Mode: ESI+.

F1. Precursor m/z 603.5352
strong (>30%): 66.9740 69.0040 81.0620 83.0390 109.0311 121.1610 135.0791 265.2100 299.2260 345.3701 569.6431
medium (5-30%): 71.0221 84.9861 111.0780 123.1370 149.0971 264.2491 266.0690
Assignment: Ion formula probably C39H71O4+. A better scan would help confirm this. Much of the strong signal is not assigned to this ion. Retention 30.2 min.

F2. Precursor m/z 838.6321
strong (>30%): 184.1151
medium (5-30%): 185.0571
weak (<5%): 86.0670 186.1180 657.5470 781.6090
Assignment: Ion formula probably C48H89NO8P+. Much of the strong signal is not assigned to this ion. Retention 30.2 min.

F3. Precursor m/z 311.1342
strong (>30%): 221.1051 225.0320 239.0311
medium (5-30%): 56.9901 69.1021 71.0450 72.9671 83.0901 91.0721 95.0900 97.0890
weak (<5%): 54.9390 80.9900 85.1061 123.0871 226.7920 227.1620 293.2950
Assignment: Reads as siloxane background ion. A better scan would help confirm this. Confidence 0.93. Retention 30.2 min.

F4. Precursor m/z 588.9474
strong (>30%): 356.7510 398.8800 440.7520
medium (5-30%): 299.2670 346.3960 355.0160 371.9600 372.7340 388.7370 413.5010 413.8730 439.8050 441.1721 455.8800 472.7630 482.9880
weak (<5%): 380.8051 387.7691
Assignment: Reads as inorganic or metal-containing ion. Confidence 0.65. Retention 30.2 min.

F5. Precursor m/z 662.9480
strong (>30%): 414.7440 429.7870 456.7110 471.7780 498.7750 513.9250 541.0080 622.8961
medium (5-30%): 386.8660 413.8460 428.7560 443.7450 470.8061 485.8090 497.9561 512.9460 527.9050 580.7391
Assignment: Reads as inorganic or metal-containing ion. Confidence 0.65. Retention 30.2 min.

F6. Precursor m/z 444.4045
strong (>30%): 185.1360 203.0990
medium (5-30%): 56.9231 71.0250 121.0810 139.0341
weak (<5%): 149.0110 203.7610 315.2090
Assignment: Ion formula probably C26H54NO4+. A better scan would help confirm this. Much of the strong signal is not assigned to this ion. Retention 30.2 min.

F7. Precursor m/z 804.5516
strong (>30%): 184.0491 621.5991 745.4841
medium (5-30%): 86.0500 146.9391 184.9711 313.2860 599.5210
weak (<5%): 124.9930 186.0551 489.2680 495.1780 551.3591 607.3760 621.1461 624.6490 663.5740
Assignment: Ion formula probably C44H80NNaO8P+. Retention 30.2 min.

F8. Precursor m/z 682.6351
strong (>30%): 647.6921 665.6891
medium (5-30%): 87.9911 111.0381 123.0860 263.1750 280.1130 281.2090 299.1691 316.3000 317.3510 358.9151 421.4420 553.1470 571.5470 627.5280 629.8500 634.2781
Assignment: Ion formula probably C42H84NO5+. Much of the strong signal is not assigned to this ion. Retention 30.2 min.

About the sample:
Source: Homo sapiens
Mass spectrometer: Orbitrap Eclipse
Method: MS/MS in quadrupole linear ion trap
Material: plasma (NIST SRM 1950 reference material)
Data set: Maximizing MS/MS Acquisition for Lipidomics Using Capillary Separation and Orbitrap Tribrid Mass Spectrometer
